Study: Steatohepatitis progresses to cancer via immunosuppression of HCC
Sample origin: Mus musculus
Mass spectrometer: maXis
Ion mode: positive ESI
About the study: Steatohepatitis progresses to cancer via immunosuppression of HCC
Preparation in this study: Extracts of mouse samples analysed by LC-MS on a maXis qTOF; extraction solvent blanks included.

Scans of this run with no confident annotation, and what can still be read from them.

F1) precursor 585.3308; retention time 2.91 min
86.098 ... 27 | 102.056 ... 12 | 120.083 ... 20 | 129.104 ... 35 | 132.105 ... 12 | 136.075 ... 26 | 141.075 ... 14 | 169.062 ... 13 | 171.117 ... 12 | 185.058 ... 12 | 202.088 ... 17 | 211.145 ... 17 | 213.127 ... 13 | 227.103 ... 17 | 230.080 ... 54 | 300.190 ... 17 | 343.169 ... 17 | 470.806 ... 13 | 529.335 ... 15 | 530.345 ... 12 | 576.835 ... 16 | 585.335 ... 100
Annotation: By mass alone: 102.056 C4H8NO2+, 86.098 C5H12N+. Often a marker: 86.098 (leucine or isoleucine immonium); isomers are possible. No formula scored well. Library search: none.

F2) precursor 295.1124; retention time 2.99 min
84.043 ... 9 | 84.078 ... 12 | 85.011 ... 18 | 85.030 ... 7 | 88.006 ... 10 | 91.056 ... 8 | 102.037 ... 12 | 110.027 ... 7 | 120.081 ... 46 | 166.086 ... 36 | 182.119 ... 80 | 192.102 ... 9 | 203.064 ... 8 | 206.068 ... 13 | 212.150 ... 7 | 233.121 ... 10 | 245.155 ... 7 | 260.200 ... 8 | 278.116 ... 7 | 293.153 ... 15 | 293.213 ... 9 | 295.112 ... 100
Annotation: C14H19N2O3S+; most likely C14H18N2O3S as [M+H]+. No structure assigned. Class: Carboxylic acids and derivatives. This scan alone may not settle the call.
Peak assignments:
- 295.112 C14H19N2O3S+ precursor
- 203.064 C11H11N2S+ loss of C3H8O3
- 192.102 C11H14NO2+
- 182.119 C10H16NO2+
- 166.086 C9H12NO2+
- 120.081 C8H10N+
- 110.027 C2H8NO2S+
- 102.037 C4H8NS+
- 91.056 C7H7+
- 85.030 C4H5O2+
- 85.011 C4H5S+
- 84.043 C4H6NO+

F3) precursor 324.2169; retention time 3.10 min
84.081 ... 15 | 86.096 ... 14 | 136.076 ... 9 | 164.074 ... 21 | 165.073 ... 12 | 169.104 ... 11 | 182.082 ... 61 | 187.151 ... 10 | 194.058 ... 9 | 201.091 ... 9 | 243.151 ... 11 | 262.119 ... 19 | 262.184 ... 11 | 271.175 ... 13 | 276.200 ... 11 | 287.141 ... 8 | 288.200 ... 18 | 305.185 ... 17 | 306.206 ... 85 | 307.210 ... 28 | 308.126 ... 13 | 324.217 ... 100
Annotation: Best ion formula, uncertain: C18H30NO4+. This scan alone may not settle the call.
Peak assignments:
- 324.217 C18H30NO4+ precursor
- 306.206 C18H28NO3+ loss of H2O
- 288.200 C18H26NO2+ loss of 2 H2O
- 276.200 C17H26NO2+ loss of CH4O2
- 262.184 C16H24NO2+ loss of C2H6O2
- 187.151 C14H19+
- 182.082 C9H12NO3+
- 169.104 C13H13+
- 136.076 C8H10NO+
- 86.096 C5H12N+
- 84.081 C5H10N+

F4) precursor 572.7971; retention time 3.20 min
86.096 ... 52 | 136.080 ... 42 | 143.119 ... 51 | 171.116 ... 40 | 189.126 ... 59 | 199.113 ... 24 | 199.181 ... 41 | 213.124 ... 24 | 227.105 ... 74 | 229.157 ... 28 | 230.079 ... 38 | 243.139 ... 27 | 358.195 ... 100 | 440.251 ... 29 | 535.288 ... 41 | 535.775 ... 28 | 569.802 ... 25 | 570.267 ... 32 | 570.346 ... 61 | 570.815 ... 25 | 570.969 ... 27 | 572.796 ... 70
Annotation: By mass alone: 86.096 C5H12N+. No formula scored well. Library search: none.

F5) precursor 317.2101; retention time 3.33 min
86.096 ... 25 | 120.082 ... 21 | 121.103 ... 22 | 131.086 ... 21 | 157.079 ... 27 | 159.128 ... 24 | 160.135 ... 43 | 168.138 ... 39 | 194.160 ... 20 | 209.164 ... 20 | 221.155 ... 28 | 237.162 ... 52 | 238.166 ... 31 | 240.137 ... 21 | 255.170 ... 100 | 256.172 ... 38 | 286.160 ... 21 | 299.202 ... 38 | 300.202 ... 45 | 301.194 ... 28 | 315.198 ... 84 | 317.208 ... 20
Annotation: Precursor loses H2O to 299.202. By mass alone: 121.103 C9H13+, 86.096 C5H12N+. Often a marker: 86.096 (leucine or isoleucine immonium); isomers are possible. No formula scored well. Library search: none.

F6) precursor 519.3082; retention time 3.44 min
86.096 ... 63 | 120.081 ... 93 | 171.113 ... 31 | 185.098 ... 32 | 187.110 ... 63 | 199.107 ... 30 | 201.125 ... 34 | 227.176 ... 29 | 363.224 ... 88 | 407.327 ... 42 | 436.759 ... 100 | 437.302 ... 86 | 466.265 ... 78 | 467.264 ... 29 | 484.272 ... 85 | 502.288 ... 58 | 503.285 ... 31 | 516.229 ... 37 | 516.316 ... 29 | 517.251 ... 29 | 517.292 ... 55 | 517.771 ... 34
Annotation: Precursor loses H2O + NH3 to 484.272. By mass alone: 86.096 C5H12N+. Often a marker: 86.096 (leucine or isoleucine immonium); isomers are possible. No formula scored well. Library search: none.

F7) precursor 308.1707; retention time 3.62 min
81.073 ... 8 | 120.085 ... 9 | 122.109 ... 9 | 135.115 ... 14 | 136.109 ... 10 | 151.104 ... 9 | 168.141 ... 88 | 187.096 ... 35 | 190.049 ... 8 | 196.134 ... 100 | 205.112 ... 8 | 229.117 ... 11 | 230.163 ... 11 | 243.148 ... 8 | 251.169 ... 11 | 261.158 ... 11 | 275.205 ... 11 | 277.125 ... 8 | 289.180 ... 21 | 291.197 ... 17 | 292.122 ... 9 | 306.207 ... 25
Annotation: No formula scored well. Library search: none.

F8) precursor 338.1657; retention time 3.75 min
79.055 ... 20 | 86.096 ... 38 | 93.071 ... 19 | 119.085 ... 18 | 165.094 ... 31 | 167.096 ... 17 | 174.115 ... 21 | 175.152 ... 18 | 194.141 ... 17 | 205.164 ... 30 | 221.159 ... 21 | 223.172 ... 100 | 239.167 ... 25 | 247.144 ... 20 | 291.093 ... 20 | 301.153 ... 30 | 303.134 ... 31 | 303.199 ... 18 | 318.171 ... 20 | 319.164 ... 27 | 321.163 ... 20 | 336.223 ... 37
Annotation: Best ion formula, uncertain: C14H28NO6S+. Another ion of the same compound would help confirm this.

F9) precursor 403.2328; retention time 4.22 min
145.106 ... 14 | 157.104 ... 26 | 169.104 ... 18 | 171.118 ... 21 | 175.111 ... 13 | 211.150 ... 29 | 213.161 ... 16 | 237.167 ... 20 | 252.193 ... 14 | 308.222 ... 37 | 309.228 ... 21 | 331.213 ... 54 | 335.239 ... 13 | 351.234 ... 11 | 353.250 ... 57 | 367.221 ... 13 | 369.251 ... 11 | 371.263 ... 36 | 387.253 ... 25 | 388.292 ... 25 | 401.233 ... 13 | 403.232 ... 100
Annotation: C18H36NaO8+; most likely C18H36O8 as [M+Na]+. No structure assigned. Another ion of the same compound would help confirm this.
Peak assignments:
- 403.232 C18H36NaO8+ precursor
- 309.228 C15H33O6+ loss of C3H3NaO2
- 211.150 C16H19+
- 171.118 C13H15+
- 169.104 C13H13+

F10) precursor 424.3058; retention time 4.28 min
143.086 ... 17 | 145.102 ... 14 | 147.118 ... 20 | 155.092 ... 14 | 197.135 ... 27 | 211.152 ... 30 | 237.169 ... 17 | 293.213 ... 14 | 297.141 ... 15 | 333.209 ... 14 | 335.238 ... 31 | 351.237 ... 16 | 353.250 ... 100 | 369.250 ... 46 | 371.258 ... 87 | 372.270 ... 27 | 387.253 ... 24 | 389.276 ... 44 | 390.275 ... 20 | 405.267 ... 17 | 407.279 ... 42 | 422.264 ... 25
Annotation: Best ion formula, uncertain: C24H42NO5+. Class: Steroids and steroid derivatives.
Peak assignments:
- 407.279 C24H39O5+ loss of NH3
- 371.258 C24H35O3+ loss of 2 H2O + NH3
- 353.250 C24H33O2+ loss of H9NO3
- 335.238 C24H31O+ loss of H11NO4
- 293.213 C18H29O3+
- 197.135 C15H17+
- 147.118 C11H15+
- 145.102 C11H13+
- 143.086 C11H11+

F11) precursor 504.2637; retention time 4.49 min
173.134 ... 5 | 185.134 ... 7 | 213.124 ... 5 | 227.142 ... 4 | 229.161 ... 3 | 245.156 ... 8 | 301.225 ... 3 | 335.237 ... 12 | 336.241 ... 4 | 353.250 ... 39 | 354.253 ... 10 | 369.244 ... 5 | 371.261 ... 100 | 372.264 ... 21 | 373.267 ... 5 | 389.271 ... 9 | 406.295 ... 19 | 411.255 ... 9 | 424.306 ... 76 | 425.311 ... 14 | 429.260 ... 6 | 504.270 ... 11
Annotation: Best ion formula, uncertain: C24H42NO8S+. This scan alone may not settle the call.
Peak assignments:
- 504.270 C24H42NO8S+ precursor
- 424.306 C24H42NO5+ loss of SO3
- 411.255 C23H39O4S+ loss of CH3NO4
- 406.295 C24H40NO4+ loss of H2O4S
- 389.271 C21H41O4S+
- 371.261 C21H39O3S+
- 353.250 C21H37O2S+
- 245.156 C16H21O2+
- 185.134 C14H17+
- 173.134 C13H17+

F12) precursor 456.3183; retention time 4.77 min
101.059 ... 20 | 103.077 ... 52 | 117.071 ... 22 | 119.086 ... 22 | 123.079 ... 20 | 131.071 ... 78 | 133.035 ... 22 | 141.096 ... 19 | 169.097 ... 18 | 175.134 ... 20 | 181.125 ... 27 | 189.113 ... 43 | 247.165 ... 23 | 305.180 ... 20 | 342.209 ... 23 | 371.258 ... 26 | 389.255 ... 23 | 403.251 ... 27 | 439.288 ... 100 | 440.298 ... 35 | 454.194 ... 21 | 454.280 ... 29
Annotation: Best ion formula, uncertain: C21H46NO9+. This scan alone may not settle the call.

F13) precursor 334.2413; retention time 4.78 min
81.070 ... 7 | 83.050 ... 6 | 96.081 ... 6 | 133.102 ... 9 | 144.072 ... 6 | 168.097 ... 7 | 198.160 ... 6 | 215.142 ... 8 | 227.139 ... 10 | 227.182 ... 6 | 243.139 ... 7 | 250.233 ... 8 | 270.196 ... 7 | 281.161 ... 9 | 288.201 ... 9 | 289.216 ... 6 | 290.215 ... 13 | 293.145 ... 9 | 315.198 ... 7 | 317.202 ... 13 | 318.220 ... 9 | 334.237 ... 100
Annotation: Best ion formula, uncertain: C20H32NO3+. This scan alone may not settle the call.

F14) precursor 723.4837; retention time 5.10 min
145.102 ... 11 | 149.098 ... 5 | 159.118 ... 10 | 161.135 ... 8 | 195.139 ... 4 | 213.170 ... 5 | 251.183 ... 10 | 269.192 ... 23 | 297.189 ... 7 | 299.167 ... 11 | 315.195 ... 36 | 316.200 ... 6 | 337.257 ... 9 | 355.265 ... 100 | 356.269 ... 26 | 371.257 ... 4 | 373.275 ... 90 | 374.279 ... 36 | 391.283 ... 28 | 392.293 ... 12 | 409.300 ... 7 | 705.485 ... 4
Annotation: By mass alone: 159.118 C12H15+, 145.102 C11H13+. Formula candidates: C42H68NaO8+, score 0.13. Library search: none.

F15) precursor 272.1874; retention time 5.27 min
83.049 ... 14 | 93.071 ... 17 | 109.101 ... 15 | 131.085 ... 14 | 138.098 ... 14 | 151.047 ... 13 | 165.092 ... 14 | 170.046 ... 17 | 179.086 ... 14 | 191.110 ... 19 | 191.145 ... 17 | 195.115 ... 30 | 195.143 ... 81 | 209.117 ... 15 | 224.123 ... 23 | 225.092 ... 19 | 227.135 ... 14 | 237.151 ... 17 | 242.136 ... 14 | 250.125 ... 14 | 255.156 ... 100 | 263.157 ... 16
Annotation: Best ion formula, uncertain: C14H26NO4+. This scan alone may not settle the call. Some main peaks are unassigned, so the spectrum may be mixed.

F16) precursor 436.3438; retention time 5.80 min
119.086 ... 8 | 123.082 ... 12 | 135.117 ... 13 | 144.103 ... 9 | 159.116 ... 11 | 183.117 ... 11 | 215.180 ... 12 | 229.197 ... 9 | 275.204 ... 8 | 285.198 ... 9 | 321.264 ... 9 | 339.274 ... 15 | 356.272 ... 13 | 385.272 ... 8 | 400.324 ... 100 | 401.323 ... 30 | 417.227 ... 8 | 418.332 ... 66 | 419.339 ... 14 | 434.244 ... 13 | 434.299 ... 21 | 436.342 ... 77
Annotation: C26H46NO4+; most likely C26H45NO4 as [M+H]+. No structure assigned.
Peak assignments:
- 436.342 C26H46NO4+ precursor
- 418.332 C26H44NO3+ loss of H2O
- 400.324 C26H42NO2+ loss of 2 H2O
- 275.204 C18H27O2+
- 229.197 C17H25+
- 215.180 C16H23+
- 183.117 C14H15+
- 144.103 C7H14NO2+
- 135.117 C10H15+
- 123.082 C8H11O+
- 119.086 C9H11+
Candidates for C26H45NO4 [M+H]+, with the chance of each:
- CON(C)C(=O)CCC(C)C1CCC2C3CC(O)C4CC(O)CCC4(C)C3CCC12C: 8%
- CC(CCC(=O)NCCO)C1CCC2C3CC(O)C4CC(O)CCC4(C)C3CCC12C (in silico): 8%
- CCOC(=O)NCCC(C)C1CCC2C3C(O)CC4CC(O)CCC4(C)C3CCC12C: 4%
- CON(C)C(=O)CCC(C)C1CCC2C3CCC4CC(O)CC(O)C4(C)C3CCC12C: 3%
- something else: 77%

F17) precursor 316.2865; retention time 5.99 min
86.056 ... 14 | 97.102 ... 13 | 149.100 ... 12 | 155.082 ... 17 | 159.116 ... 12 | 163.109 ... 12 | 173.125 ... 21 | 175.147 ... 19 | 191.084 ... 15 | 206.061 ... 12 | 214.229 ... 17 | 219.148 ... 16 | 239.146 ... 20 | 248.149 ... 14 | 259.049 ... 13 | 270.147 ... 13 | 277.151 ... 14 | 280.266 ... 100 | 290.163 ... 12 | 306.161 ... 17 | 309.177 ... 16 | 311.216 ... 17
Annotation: Best ion formula, uncertain: C18H38NO3+. Some main peaks are unassigned, so the spectrum may be mixed.

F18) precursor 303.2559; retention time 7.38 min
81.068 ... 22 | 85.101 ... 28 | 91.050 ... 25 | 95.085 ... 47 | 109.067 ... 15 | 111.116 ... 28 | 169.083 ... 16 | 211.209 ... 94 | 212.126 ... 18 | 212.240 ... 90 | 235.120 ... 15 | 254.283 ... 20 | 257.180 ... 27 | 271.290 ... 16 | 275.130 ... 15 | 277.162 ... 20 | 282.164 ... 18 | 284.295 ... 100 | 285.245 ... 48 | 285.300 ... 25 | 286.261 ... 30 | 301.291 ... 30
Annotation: Best ion formula, uncertain: C17H35O4+. Some main peaks are unassigned, so the spectrum may be mixed.

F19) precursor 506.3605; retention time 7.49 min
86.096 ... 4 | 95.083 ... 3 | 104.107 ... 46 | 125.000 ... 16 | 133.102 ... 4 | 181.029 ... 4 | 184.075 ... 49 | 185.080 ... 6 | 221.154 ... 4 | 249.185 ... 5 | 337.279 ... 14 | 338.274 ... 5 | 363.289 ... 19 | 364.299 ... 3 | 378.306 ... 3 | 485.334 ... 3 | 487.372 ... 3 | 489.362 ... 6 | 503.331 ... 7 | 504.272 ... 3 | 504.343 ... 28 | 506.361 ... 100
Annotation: Probably LPC O-18:2, C26H52NO6P, as [M+H]+.
Peak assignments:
- 506.361 C26H53NO6P+ precursor
- 364.299 C19H43NO3P+
- 363.289 C23H39O3+
- 249.185 C16H25O2+
- 221.154 C14H21O2+
- 184.075 C5H15NO4P+
- 133.102 C10H13+
- 125.000 C2H6O4P+
- 104.107 C5H14NO+
- 86.096 C5H12N+

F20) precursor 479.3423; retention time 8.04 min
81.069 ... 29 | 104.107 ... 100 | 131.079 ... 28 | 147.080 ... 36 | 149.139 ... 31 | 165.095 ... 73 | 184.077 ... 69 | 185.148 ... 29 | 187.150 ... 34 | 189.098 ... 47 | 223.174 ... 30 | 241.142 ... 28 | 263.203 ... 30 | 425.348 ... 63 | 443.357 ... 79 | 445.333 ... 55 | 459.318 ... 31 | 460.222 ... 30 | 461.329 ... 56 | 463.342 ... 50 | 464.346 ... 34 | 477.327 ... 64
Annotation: By mass alone: 104.107 C5H14NO+. Often a marker: 104.107 (choline); isomers are possible. No formula scored well. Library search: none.

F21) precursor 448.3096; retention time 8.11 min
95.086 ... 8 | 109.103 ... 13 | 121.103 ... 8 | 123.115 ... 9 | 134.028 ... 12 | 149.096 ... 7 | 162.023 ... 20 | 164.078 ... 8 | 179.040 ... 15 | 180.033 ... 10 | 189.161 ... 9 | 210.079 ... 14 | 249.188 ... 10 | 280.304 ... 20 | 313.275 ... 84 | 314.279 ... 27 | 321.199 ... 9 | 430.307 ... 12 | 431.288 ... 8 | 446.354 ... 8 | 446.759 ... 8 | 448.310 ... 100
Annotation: C23H46NO5S+; most likely C23H45NO5S as [M+H]+. No structure assigned. Class: Carboxylic acids and derivatives. This scan alone may not settle the call.
Peak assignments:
- 448.310 C23H46NO5S+ precursor
- 431.288 C23H43O5S+ loss of NH3
- 313.275 C19H37O3+
- 280.304 C19H38N+
- 249.188 C13H29O2S+
- 180.033 C5H10NO4S+
- 179.040 C6H11O4S+
- 162.023 C5H8NO3S+
- 149.096 C10H13O+
- 134.028 C4H8NO2S+
- 121.103 C9H13+
- 109.103 C8H13+
- 95.086 C7H11+

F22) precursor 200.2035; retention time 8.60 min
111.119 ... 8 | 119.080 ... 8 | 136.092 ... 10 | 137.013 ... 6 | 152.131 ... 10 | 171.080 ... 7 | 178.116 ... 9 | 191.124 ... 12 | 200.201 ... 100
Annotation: Best ion formula, uncertain: C12H26NO+. This scan alone may not settle the call.
